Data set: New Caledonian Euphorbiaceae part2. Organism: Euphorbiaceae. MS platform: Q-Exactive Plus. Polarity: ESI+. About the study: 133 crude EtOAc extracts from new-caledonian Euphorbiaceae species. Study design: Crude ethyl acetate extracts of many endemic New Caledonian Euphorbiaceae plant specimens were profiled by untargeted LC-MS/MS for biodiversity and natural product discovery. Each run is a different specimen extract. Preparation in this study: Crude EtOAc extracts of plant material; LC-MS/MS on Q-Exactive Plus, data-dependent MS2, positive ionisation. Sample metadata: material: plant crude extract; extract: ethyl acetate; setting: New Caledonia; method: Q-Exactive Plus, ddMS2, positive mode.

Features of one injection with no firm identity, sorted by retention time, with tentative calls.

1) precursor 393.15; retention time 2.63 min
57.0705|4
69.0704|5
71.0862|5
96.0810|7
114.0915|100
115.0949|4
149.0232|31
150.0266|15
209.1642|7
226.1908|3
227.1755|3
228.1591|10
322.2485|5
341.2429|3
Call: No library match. No formula scored well. Fragments with one fitting formula: 114.0915 C6H12NO+, 96.0810 C6H10N+, 71.0862 C5H11+, 69.0704 C5H9+.

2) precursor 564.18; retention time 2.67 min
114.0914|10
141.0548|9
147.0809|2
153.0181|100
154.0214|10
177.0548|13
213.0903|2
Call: Tentative composition C27H31O13+. What was isolated is the M+1 isotope of that ion. Confidence 0.69.

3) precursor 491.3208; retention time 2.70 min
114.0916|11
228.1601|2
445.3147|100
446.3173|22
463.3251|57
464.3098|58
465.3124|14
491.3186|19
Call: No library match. No formula scored well. Fragments with one fitting formula: 114.0916 C6H12NO+.

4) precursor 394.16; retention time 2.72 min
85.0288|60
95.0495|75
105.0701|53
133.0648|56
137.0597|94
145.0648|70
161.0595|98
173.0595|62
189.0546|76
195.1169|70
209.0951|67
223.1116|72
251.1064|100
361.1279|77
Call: Likely calcium adduct ion: CaC12H31N2O8Na+. Confidence 0.55.

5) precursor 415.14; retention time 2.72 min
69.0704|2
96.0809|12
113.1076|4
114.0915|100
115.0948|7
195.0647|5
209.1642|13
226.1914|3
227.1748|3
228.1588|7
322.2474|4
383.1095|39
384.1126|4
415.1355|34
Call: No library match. No formula scored well. Fragments with one fitting formula: 114.0915 C6H12NO+, 96.0809 C6H10N+.

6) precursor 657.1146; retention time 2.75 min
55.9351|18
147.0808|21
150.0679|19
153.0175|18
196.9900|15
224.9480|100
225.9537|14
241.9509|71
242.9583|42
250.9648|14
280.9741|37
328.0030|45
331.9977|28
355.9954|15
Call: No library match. No formula scored well.

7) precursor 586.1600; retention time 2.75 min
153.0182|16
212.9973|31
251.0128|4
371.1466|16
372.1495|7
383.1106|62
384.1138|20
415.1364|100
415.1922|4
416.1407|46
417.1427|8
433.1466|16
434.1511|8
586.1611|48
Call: C27H30NaO13+; most likely C27H30O13 as [M+Na]+. No structure assigned. What was isolated is the M+1 isotope of that ion. Confidence 0.79.

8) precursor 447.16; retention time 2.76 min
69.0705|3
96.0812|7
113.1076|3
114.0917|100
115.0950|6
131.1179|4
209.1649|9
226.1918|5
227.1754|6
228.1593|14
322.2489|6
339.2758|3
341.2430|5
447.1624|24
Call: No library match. No formula scored well. Fragments with one fitting formula: 114.0917 C6H12NO+, 96.0812 C6H10N+.

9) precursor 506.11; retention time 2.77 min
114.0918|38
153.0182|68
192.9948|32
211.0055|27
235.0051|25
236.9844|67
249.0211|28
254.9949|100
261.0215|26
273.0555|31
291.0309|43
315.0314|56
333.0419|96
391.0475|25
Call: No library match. No formula scored well. Fragments with one fitting formula: 114.0918 C6H12NO+.

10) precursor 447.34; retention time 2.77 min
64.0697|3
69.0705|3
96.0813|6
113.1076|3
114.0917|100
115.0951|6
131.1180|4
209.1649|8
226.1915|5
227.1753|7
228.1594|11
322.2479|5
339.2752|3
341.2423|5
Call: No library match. No formula scored well. Fragments with one fitting formula: 114.0917 C6H12NO+, 96.0813 C6H10N+.

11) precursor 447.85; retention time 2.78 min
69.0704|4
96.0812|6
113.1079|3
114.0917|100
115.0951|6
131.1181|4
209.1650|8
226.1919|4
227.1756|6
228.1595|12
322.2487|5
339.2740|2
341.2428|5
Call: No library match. No formula scored well. Fragments with one fitting formula: 114.0917 C6H12NO+, 96.0812 C6H10N+.

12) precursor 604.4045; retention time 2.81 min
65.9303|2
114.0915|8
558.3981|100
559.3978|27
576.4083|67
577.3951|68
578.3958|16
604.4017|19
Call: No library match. No formula scored well. Fragments with one fitting formula: 114.0915 C6H12NO+.

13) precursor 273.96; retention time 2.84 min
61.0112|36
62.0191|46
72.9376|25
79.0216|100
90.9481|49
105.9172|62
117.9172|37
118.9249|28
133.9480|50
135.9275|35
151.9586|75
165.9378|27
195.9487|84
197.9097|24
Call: Likely inorganic or metal-containing ion. Confidence 0.80.

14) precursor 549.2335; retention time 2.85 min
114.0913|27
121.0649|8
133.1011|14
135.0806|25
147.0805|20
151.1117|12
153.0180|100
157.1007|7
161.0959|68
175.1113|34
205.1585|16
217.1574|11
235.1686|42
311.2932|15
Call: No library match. No formula scored well. Fragments with one fitting formula: 151.1117 C10H15O+, 135.0806 C9H11O+, 121.0649 C8H9O+, 114.0913 C6H12NO+.

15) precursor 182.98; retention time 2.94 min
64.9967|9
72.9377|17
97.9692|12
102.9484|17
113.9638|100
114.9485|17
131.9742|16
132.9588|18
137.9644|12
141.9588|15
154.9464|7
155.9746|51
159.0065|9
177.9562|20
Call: Likely inorganic or metal-containing ion. Confidence 0.80.

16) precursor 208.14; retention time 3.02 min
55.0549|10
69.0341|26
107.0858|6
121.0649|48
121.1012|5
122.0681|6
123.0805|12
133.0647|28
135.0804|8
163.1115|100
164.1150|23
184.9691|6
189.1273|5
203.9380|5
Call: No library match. No formula scored well.

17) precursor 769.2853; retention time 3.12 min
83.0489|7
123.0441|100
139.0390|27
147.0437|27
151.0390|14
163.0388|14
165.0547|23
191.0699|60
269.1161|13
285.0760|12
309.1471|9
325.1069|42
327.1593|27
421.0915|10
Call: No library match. No formula scored well. Fragments with one fitting formula: 139.0390 C7H7O3+, 123.0441 C7H7O2+, 83.0489 C5H7O+.

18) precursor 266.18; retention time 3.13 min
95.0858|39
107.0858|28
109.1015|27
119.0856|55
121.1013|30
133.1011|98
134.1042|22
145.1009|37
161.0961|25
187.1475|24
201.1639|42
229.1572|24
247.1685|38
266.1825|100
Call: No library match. No formula scored well.

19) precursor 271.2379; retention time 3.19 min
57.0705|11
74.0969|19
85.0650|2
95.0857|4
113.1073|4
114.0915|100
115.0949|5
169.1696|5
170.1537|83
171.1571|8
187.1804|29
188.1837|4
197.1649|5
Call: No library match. No formula scored well. Fragments with one fitting formula: 169.1696 C10H21N2+, 114.0915 C6H12NO+, 74.0969 C4H12N+, 57.0705 C4H9+.

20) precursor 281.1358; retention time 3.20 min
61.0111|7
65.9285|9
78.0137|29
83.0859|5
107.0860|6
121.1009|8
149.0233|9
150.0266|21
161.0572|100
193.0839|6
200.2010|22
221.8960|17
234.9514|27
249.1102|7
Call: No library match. No formula scored well. Fragments with one fitting formula: 107.0860 C8H11+, 83.0859 C6H11+.

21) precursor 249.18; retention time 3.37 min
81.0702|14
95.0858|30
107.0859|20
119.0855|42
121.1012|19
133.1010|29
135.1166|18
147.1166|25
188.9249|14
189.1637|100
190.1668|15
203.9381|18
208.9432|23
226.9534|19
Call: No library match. No formula scored well.

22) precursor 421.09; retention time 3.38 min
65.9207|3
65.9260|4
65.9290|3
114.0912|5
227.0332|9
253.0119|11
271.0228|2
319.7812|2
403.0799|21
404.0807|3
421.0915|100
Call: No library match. No formula scored well. Fragments with one fitting formula: 114.0912 C6H12NO+.

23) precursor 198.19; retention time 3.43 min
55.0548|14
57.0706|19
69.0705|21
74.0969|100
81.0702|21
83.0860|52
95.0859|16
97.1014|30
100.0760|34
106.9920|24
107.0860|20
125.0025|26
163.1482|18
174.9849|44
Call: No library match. No formula scored well.

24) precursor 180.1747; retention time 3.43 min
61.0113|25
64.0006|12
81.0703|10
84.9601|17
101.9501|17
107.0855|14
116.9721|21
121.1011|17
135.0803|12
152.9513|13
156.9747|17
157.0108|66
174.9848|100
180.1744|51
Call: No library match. No formula scored well. Fragments with one fitting formula: 107.0855 C8H11+, 81.0703 C6H9+.

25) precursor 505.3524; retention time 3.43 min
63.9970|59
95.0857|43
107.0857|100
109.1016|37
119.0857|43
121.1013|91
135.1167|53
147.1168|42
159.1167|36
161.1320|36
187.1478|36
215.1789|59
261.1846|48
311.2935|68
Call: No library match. No formula scored well. Fragments with one fitting formula: 159.1167 C12H15+, 119.0857 C9H11+, 109.1016 C8H13+, 107.0857 C8H11+, 95.0857 C7H11+.

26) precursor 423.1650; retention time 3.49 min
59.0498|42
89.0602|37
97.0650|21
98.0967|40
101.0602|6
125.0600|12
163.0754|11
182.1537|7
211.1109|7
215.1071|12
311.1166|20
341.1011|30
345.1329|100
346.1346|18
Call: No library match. No formula scored well. Fragments with one fitting formula: 125.0600 C7H9O2+, 101.0602 C5H9O2+, 98.0967 C6H12N+, 97.0650 C6H9O+, 89.0602 C4H9O2+, 59.0498 C3H7O+. Commonly read as 89.0602 (polyethylene glycol unit), though other structures fit.

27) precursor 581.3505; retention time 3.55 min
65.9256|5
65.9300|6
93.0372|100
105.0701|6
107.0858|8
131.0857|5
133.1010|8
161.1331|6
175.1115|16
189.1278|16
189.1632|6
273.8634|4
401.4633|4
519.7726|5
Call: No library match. No formula scored well. Fragments with one fitting formula: 161.1331 C12H17+, 107.0858 C8H11+, 105.0701 C8H9+.

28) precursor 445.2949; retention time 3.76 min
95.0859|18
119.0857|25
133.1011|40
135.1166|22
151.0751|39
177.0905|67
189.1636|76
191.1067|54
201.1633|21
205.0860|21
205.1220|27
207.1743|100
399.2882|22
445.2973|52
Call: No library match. No formula scored well. Fragments with one fitting formula: 119.0857 C9H11+, 95.0859 C7H11+.

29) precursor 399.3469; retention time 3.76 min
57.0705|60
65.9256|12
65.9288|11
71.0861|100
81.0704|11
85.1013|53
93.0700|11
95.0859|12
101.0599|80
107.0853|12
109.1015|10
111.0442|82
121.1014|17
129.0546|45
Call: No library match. No formula scored well. Fragments with one fitting formula: 129.0546 C6H9O3+, 111.0442 C6H7O2+, 109.1015 C8H13+, 107.0853 C8H11+, 101.0599 C5H9O2+, 95.0859 C7H11+, 93.0700 C7H9+, 85.1013 C6H13+, 81.0704 C6H9+, 71.0861 C5H11+, 57.0705 C4H9+.
